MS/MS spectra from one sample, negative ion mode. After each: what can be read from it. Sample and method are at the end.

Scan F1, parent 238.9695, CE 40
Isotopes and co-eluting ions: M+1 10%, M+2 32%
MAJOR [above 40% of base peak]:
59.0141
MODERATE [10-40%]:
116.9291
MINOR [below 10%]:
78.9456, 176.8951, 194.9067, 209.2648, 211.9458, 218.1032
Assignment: Candidate ion formulas, none certain: C9H4ClN2O2S- 0.53; C6H7O6S2- 0.15. The first would be C9H5ClN2O2S as [M-H]-. RT 10.6 min.

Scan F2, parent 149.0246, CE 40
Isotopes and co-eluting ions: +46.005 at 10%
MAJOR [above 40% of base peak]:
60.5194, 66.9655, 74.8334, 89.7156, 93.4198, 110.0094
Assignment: Ion formula probably C8H5O3-. A better scan would help confirm this. Much of the strong signal is not assigned to this ion. RT 10.6 min.

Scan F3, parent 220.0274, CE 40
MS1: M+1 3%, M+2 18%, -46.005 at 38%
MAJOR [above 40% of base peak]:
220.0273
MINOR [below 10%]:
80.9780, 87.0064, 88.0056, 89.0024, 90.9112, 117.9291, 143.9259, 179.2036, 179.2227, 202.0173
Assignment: Likely inorganic or metal-containing ion. A better scan would help confirm this. (p = 0.78). RT 10.6 min.

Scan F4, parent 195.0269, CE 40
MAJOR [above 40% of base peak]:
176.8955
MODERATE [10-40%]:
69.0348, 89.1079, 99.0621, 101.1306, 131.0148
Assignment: Likely inorganic or metal-containing ion. A better scan would help confirm this. (p = 0.78) The spectrum may be mixed. RT 10.5 min.

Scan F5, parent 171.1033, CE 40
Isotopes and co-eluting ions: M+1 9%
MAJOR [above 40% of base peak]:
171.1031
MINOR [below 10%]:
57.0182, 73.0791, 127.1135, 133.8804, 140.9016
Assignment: Ion formula probably C9H15O3-. RT 10.7 min.

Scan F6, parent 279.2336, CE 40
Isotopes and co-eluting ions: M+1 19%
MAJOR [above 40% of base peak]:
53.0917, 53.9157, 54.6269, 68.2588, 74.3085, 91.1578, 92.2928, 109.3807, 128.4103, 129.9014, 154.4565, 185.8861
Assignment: Ion formula probably C18H31O2-. Much of the strong signal is not assigned to this ion. RT 10.5 min.

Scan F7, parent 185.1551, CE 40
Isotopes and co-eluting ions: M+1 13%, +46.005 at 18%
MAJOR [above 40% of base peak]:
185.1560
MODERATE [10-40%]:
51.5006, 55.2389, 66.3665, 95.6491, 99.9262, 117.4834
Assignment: Ion formula C11H21O2-; adduct and structure open. A better scan would help confirm this. RT 10.6 min.

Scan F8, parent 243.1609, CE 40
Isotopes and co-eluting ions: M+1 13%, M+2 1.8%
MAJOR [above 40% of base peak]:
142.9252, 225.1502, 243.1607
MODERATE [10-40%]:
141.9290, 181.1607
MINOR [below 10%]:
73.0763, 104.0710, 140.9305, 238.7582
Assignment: Ion formula C13H23O4-; adduct and structure open. RT 10.6 min.

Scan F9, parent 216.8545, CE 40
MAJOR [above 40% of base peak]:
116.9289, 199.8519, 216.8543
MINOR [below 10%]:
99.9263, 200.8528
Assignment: Likely inorganic or metal-containing ion. (p = 0.80). RT 10.6 min.

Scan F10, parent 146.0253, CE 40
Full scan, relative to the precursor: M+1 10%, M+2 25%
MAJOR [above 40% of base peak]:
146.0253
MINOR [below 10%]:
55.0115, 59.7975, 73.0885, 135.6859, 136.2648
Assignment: Ion formula probably C8H4NO2-. A better scan would help confirm this. RT 10.5 min.

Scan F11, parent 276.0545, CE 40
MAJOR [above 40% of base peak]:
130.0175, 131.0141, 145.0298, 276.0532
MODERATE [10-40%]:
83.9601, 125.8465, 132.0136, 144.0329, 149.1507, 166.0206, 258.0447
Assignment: Neutral losses: H2O to 258.0447. Candidate ion formulas, none certain: C13H11ClN3O2- 0.18. RT 10.7 min.

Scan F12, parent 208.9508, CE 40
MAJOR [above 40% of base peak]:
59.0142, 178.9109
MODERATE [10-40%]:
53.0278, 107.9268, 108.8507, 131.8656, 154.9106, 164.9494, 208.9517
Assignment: Likely inorganic or metal-containing ion. A better scan would help confirm this. (p = 0.78) The spectrum may be mixed. RT 10.4 min.

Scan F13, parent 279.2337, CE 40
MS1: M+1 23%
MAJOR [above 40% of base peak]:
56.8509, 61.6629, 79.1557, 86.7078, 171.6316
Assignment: Ion formula probably C18H31O2-. A better scan would help confirm this. Much of the strong signal is not assigned to this ion. RT 10.7 min.

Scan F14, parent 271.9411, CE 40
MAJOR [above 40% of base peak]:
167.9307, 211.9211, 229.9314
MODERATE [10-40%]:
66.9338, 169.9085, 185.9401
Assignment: Likely inorganic or metal-containing ion. (p = 0.80). RT 10.4 min.

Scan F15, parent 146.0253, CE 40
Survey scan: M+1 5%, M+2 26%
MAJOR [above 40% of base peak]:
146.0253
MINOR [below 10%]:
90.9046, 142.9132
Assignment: Ion formula probably C8H4NO2-. A better scan would help confirm this. RT 10.6 min.

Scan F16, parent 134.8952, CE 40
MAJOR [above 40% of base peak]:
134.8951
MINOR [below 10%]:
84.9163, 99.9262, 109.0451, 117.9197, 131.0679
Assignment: Likely inorganic or metal-containing ion. (p = 0.65). RT 10.5 min.

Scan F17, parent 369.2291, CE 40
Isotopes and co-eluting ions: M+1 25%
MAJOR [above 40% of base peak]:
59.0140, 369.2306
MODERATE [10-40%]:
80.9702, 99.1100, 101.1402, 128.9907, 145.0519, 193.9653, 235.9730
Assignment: Ion formula probably C20H33O6-. A better scan would help confirm this. RT 10.6 min.

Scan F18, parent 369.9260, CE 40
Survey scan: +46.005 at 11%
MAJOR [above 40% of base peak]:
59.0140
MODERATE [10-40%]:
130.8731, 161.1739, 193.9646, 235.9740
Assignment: Likely inorganic or metal-containing ion. (p = 0.80). RT 10.4 min.

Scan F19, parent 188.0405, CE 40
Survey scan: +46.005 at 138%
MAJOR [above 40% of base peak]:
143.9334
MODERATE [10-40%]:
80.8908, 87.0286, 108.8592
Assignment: Likely inorganic or metal-containing ion. (p = 0.65). RT 10.6 min.

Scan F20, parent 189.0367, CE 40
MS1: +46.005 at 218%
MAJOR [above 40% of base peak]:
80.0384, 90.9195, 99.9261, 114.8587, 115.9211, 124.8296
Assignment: Likely inorganic or metal-containing ion. (p = 0.65). RT 10.6 min.

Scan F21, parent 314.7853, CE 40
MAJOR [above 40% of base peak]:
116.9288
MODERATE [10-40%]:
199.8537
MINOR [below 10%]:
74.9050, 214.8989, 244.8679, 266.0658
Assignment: Likely inorganic or metal-containing ion. (p = 0.65). RT 10.4 min.

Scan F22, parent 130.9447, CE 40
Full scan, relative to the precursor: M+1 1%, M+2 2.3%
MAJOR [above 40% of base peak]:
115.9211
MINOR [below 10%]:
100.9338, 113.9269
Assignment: Likely inorganic or metal-containing ion. (p = 0.80). RT 10.5 min.

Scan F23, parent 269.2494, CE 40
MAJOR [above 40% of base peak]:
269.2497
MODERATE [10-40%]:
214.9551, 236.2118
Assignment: Ion formula probably C17H33O2-. A better scan would help confirm this. RT 10.6 min.

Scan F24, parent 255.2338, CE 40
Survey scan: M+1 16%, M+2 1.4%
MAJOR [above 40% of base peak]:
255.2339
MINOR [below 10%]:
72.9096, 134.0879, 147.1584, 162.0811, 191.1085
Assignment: Ion formula probably C16H31O2-. RT 10.7 min.

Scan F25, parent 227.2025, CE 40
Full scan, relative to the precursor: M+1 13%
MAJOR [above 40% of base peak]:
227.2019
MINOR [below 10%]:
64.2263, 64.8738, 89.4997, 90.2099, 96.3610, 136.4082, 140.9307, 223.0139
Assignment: Ion formula C14H27O2-; adduct and structure open. A better scan would help confirm this. RT 10.5 min.

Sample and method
Organism: Mus musculus
MS platform: Thermo Q Exactive HF hybrid Orbitrap
Genotype: wild type
Material: anterior cingulate cortex
Strain: C57 (wild-type control for Shank3b)
Sample metadata: sample source: Anterior Cingulate Cortex; treatment: WT; chromatography: Reversed phase; Thermo Hypersil GOLD aQ (100 x 2.1mm,1.9um)
Dataset: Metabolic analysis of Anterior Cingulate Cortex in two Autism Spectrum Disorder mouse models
